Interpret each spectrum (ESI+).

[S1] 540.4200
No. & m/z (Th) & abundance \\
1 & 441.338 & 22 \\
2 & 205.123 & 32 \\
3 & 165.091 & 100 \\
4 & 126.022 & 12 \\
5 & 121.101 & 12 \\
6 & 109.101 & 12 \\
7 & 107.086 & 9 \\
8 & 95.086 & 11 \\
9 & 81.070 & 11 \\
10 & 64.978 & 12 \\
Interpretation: By mass alone: 121.101 C9H13+, 109.101 C8H13+, 107.086 C8H11+, 95.086 C7H11+, 81.070 C6H9+. Formula: undetermined. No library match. Retention 4.9 min.

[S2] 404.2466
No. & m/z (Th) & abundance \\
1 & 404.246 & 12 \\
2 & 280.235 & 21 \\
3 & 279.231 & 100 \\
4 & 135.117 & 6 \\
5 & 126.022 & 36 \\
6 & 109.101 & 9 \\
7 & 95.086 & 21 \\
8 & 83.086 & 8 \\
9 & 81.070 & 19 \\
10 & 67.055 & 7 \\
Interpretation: Tentative composition C20H38NO5S+. Retention 4.9 min.
Peak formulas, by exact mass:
404.246 = C20H38NO5S+ precursor
279.231 = C18H31O2+
135.117 = C10H15+
126.022 = C2H8NO3S+
109.101 = C8H13+
95.086 = C7H11+
83.086 = C6H11+
81.070 = C6H9+
67.055 = C5H7+

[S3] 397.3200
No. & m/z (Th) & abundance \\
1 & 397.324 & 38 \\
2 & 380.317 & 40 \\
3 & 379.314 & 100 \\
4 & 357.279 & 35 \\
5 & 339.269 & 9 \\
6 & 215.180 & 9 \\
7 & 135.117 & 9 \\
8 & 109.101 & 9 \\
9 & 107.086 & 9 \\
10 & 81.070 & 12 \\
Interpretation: By mass alone: 135.117 C10H15+, 109.101 C8H13+, 107.086 C8H11+, 81.070 C6H9+. Formula: undetermined. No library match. Retention 4.9 min.

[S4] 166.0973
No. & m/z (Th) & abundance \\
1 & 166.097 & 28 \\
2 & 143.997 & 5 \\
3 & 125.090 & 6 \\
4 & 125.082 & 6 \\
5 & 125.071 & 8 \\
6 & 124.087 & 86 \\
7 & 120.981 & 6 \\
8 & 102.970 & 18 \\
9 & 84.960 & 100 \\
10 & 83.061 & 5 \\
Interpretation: Tentative composition C8H12N3O+. Much of the strong signal is not assigned to this ion. Retention 4.9 min.

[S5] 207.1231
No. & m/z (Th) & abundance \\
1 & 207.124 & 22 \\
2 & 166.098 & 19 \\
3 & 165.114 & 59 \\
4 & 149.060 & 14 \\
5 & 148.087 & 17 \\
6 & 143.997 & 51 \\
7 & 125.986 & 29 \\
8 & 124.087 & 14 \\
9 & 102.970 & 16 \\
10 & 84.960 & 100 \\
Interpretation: Tentative composition C10H15N4O+. This scan alone may not settle the call. Much of the strong signal is not assigned to this ion. Retention 5.0 min.

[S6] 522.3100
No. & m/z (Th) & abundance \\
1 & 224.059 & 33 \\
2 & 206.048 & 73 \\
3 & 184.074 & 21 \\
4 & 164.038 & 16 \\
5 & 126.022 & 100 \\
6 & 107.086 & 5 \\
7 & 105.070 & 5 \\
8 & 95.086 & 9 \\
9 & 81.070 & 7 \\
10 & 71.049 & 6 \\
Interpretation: By mass alone: 107.086 C8H11+, 105.070 C8H9+, 95.086 C7H11+, 81.070 C6H9+, 71.049 C4H7O+. Formula: undetermined. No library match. Retention 5.0 min.

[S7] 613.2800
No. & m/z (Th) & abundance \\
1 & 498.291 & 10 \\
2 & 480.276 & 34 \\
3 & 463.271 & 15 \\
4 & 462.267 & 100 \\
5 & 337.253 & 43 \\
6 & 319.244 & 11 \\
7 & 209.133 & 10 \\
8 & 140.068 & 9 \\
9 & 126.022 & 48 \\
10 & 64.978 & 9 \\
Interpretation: [M+NH4]+ of C26H45NO10S2; a weak lead is 3-Sulfocholyltaurine, CC(CCC(=O)NCCS(=O)(=O)O)C1CCC2C3C(O)CC4CC(OS(=O)(=O)O)CCC4(C)C3CC(O)C12C or something close to it. Retention 5.0 min.
Peak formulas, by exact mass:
498.291 = C23H48NO6S2+
126.022 = C2H8NO3S+
Possible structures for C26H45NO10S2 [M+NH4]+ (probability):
3-Sulfocholyltaurine, CC(CCC(=O)NCCS(=O)(=O)O)C1CCC2C3C(O)CC4CC(OS(=O)(=O)O)CCC4(C)C3CC(O)C12C: 0.28
CC(CCC(=O)NCCS(=O)(=O)O)C1CCC2C3C(OS(=O)(=O)O)CC4CC(O)CCC4(C)C3CC(O)C12C: 0.14
CC(CCC(=O)NCCS(=O)(=O)O)C1CCC2C3C(O)CC4CC(O)CCC4(C)C3CC(OS(=O)(=O)O)C12C (in silico): 0.03
other: 0.55

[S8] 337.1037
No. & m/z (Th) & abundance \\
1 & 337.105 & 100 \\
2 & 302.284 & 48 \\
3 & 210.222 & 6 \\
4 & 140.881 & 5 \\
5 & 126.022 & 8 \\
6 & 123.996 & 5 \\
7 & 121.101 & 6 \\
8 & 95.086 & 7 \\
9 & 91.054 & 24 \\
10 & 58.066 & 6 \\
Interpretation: By mass alone: 121.101 C9H13+, 95.086 C7H11+, 91.054 C7H7+, 58.066 C3H8N+. Often a marker: 91.054 (benzyl or tropylium); isomers are possible. Formula: undetermined. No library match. Retention 5.0 min.

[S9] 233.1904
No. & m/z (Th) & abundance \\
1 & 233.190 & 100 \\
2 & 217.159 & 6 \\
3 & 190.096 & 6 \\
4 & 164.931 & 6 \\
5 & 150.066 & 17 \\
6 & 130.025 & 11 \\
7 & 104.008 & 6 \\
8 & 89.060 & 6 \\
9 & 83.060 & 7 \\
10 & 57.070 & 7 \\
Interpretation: By mass alone: 57.070 C4H9+. Formula: undetermined. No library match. Retention 5.0 min.

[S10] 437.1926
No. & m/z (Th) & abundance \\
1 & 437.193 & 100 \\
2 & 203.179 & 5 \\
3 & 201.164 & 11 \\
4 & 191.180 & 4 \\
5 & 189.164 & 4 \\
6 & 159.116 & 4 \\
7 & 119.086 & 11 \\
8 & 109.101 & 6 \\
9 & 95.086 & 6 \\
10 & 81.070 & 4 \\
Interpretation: Tentative composition C24H30NaO6+. This scan alone may not settle the call. Retention 5.0 min.
Peak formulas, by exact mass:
437.193 = C24H30NaO6+ precursor
203.179 = C15H23+
201.164 = C15H21+
191.180 = C14H23+
189.164 = C14H21+
159.116 = C12H15+
119.086 = C9H11+
109.101 = C8H13+
95.086 = C7H11+
81.070 = C6H9+

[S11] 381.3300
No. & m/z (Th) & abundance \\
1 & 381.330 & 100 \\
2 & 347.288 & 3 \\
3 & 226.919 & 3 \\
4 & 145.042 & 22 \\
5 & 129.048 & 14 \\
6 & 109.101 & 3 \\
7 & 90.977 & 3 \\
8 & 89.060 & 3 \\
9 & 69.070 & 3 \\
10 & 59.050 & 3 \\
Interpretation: By mass alone: 109.101 C8H13+, 89.060 C4H9O2+, 69.070 C5H9+, 59.050 C3H7O+. Often a marker: 89.060 (polyethylene glycol unit); isomers are possible. Formula: undetermined. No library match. Retention 5.1 min.

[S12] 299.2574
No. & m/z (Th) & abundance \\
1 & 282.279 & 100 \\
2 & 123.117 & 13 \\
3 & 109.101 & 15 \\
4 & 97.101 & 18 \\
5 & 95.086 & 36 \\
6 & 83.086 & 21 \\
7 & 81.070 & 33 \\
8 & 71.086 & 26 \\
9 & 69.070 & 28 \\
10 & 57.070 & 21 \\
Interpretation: Composition C18H35O3+; not identified further. Retention 5.1 min.
Peak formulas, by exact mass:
123.117 = C9H15+
109.101 = C8H13+
97.101 = C7H13+
95.086 = C7H11+
83.086 = C6H11+
81.070 = C6H9+
71.086 = C5H11+
69.070 = C5H9+
57.070 = C4H9+

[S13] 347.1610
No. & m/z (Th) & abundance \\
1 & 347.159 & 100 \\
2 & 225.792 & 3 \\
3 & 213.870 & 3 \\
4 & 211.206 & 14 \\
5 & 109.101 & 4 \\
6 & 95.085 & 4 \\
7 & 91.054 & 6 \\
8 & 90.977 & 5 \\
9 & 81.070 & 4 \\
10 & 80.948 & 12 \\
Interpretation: By mass alone: 109.101 C8H13+, 95.085 C7H11+, 91.054 C7H7+, 81.070 C6H9+. Often a marker: 91.054 (benzyl or tropylium); isomers are possible. Formula: undetermined. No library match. Retention 5.1 min.

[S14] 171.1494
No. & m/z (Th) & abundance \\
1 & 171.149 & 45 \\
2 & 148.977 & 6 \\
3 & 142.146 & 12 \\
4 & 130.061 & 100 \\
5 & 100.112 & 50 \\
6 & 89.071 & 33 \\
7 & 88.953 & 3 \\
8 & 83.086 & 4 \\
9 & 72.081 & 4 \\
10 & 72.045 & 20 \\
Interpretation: C9H19N2O+; most likely C9H18N2O as [M+H]+. No structure assigned. Retention 5.1 min.
Peak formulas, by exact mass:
171.149 = C9H19N2O+ precursor
100.112 = C6H14N+ loss of C3H5NO
89.071 = C3H9N2O+ loss of C6H10
72.045 = C3H6NO+ loss of C6H13N
Possible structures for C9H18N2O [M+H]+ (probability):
2-amino-N-cyclohexylpropanamide, CC(N)C(=O)NC1CCCCC1: 0.25
1-Cyclohexyl-3-ethylurea, CCNC(=O)NC1CCCCC1: 0.12
other: 0.63

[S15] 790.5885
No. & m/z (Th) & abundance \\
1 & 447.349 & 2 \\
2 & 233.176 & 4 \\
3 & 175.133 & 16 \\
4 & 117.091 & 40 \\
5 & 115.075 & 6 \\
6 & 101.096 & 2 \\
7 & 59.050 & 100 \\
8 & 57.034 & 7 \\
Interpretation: Likely CC(O)COC(C)COC(C)COC(C)COC(C)COC(C)COC(C)COC(C)COC(C)COC(C)COC(C)COC(C)COC(C)CO (C39H80O14, [M+NH4]+). Likely class: Organooxygen compounds. Retention 5.2 min.
Peak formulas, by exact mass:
233.176 = C12H25O4+
175.133 = C9H19O3+
117.091 = C6H13O2+
115.075 = C6H11O2+
59.050 = C3H7O+
57.034 = C3H5O+
Possible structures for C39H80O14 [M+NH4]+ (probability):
CC(O)COC(C)COC(C)COC(C)COC(C)COC(C)COC(C)COC(C)COC(C)COC(C)COC(C)COC(C)COC(C)CO: 0.77
other: 0.23

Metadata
Source: Mus musculus
Mass spectrometer: Q Exactive
Study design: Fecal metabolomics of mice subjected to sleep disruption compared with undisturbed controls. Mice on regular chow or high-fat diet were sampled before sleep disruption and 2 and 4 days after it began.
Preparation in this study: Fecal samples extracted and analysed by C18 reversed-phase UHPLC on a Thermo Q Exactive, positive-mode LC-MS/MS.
Method: C18 RP UHPLC, Q Exactive, positive mode
Time: before sleep disruption
Treatment: sleep disruption
Strain: C57BL/6N
Medium: high-fat diet
Latitude and longitude as deposited: 42.06 N, 87.67 W
Material: feces
Dataset: ONR MouseStudy
